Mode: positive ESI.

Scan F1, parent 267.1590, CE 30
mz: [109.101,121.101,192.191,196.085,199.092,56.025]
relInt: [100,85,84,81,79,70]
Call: Tentative composition C15H23O4+. (p = 0.75) The spectrum may be mixed. Retention time: 3.6 min.
Fragment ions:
  109.101 C8H13+ loss of C7H10O4
  121.101 C9H13+ loss of C6H10O4

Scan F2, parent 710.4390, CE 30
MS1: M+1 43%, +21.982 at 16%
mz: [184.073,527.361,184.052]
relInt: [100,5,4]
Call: Tentatively the lipid PS O-32:6 (C38H64NO9P, [M+H]+). A better scan would help confirm this. (p = 0.67). Retention time: 3.6 min.
Fragment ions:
  184.073 C5H15NO4P+

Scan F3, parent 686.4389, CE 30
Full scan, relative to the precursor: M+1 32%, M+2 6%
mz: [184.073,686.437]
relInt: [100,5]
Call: Likely the lipid PS O-30:4 (C36H64NO9P, [M+H]+). (p = 0.85). Retention time: 3.6 min.
Fragment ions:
  184.073 C5H15NO4P+
  686.437 C36H65NO9P+ (precursor)

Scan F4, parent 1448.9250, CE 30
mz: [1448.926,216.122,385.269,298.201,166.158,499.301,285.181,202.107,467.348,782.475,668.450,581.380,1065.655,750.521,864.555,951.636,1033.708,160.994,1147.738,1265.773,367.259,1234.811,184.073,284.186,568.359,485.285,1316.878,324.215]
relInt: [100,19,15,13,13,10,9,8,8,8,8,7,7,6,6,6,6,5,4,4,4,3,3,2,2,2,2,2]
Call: Mass differences fit C5H8O4 to 1316.878. Small ions: 166.158 C11H20N+. Retention time: 3.6 min.

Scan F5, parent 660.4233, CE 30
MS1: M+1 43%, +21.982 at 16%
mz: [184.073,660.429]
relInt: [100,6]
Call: Tentatively the lipid PS 28:1 (C34H64NO10P, [M+H-H2O]+). A better scan would help confirm this. (p = 0.65). Retention time: 3.6 min.
Fragment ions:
  184.073 C5H15NO4P+
  660.429 C34H63NO9P+ (precursor)

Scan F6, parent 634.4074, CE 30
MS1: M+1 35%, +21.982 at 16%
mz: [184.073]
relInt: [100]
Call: Ion C32H61NO9P+, likely [M+H]+ of C32H60NO9P; structure open. (p = 0.77). Retention time: 3.7 min.
Fragment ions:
  184.073 C5H15NO4P+

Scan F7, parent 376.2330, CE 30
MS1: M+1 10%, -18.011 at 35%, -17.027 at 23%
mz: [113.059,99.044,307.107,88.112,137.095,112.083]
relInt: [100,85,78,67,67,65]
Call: Tentative composition C18H34NO7+. A better scan would help confirm this. (p = 0.70). Retention time: 3.7 min.
Fragment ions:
  88.112 C5H14N+
  99.044 C5H7O2+
  113.059 C6H9O2+
  137.095 C9H13O+

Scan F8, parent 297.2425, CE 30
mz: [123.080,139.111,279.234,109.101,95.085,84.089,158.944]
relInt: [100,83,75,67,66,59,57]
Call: Tentative composition C18H33O3+. (p = 0.89) The spectrum may be mixed. Retention time: 3.7 min.
Fragment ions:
  95.085 C7H11+
  109.101 C8H13+ loss of C10H20O3
  123.080 C8H11O+ loss of C10H22O2
  139.111 C9H15O+ loss of C9H18O2

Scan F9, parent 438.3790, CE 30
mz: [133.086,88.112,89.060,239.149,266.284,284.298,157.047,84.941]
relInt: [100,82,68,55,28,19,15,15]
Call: Tentative composition C23H52NO6+. (p = 0.63) The spectrum may be mixed. Retention time: 3.7 min.
Fragment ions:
  239.149 C10H23O6+ loss of C13H29N

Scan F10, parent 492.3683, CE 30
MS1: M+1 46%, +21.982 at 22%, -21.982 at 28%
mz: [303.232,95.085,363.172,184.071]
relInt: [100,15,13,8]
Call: Tentative composition C29H50NO5+. A better scan would help confirm this. (p = 0.76). Retention time: 3.7 min.
Fragment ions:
  95.085 C7H11+
  303.232 C20H31O2+ loss of C9H19NO3

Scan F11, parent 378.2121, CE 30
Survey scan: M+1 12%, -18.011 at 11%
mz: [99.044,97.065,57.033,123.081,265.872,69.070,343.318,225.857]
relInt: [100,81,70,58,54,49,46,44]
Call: Ion C17H32NO8+, likely [M+NH4]+ of C17H28O8; structure open. A better scan would help confirm this. (p = 0.86). Retention time: 3.7 min.
Possible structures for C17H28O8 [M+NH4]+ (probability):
  34% C(OCC(COCC1CO1)(COCC1CO1)COCC1CO1)C1CO1
  5% CCC(=O)OCC(COC(=O)CC)(COC(=O)CC)COC(=O)CC
  61% other
Fragment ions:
  57.033 C3H5O+
  69.070 C5H9+
  97.065 C6H9O+
  99.044 C5H7O2+
  123.081 C8H11O+

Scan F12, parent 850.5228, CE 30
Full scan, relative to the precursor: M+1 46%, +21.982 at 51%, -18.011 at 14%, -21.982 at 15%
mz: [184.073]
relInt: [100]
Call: Tentative composition C46H77NO11P+. (p = 0.82). Retention time: 3.7 min.
Fragment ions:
  184.073 C5H15NO4P+

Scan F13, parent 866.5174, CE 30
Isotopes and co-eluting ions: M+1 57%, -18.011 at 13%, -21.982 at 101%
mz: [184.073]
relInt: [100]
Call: Tentative composition C46H77NO12P+. (p = 0.62). Retention time: 3.7 min.
Possible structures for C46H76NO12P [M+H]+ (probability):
  22% CCC=CCC(O)C=CC=CC=CC=CC(O)C(O)CCCC(=O)OCC(COP(=O)([O-])OCC[N+](C)(C)C)OC(=O)CCCCCCCCc1oc(CCC)c(C)c1C
  20% CCC=CCC(O)C=CC=CC=CC=CC(O)C(O)CCCC(=O)OC(COC(=O)CCCCCCCCc1oc(CCC)c(C)c1C)COP(=O)([O-])OCC[N+](C)(C)C
  58% other
Fragment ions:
  184.073 C5H15NO4P+

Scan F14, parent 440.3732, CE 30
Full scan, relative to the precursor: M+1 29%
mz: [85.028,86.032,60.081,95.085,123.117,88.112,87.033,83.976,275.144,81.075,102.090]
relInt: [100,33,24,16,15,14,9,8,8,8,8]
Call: Tentative composition C26H50NO4+. Class: Fatty Acyls. (p = 0.85). Retention time: 3.7 min.
Fragment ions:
  60.081 C3H10N+
  85.028 C4H5O2+
  88.112 C5H14N+
  95.085 C7H11+
  102.090 C5H12NO+
  123.117 C9H15+

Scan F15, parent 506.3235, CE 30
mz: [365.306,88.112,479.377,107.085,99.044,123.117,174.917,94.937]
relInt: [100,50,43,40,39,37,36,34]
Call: Tentatively the lipid LPE 20:2 (C25H48NO7P, [M+H]+). (p = 0.57) The spectrum may be mixed. Retention time: 3.7 min.
Fragment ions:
  88.112 C5H14N+
  99.044 C5H7O2+
  107.085 C8H11+
  123.117 C9H15+

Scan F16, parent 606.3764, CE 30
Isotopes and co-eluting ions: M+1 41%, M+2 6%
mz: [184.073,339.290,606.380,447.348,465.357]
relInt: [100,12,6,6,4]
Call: Ion C30H57NO9P+, likely [M+H]+ of C30H56NO9P; structure open. (p = 0.76). Retention time: 3.7 min.
Fragment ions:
  184.073 C5H15NO4P+
  465.357 C28H49O5+ loss of C2H8NO4P
  606.380 C30H57NO9P+ (precursor)

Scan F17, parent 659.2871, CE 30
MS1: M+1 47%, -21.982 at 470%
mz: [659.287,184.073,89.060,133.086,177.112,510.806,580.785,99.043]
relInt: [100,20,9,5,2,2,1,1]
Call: Small ions: 133.086 C6H13O3+, 99.043 C5H7O2+, 89.060 C4H9O2+. Retention time: 3.7 min.

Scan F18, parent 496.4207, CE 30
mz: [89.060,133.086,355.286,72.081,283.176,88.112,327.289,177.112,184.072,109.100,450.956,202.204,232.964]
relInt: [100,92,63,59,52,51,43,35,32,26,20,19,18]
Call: Small ions: 133.086 C6H13O3+, 89.060 C4H9O2+, 88.112 C5H14N+, 72.081 C4H10N+. The spectrum may be mixed. Retention time: 3.7 min.

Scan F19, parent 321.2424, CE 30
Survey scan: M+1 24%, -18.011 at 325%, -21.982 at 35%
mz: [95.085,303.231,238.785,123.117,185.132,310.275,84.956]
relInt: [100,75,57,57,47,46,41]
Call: Tentative composition C20H33O3+. (p = 0.89). Retention time: 3.7 min.
Possible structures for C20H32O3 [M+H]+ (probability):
  13% CC1(C)CCCC2(C)C1CC(O)C1(C)C3COC(=O)C3CCC21
  7% CC1CCC2C(C)(C)CCCC2(C)C1(O)CCC1=CC(=O)OC1
  5% CC1CCC2C(C)(C)CCCC2(C)C1(O)CCC1=CCOC1=O
  75% other
Fragment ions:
  95.085 C7H11+
  123.117 C9H15+ loss of C11H18O3
  303.231 C20H31O2+ loss of H2O

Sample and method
Sample origin: Caenorhabditis elegans
Mass spectrometer: Thermo Orbitrap ID-X Tribrid
Genotype: wild type
Time: day 1 adult
Method: positive mode lipidomics, C18
Material: whole worms (day 1 adults)
Medium: NGM plates with OP50, 51 mM NaCl
Run details: sample source: C.Elegans tissue
Project: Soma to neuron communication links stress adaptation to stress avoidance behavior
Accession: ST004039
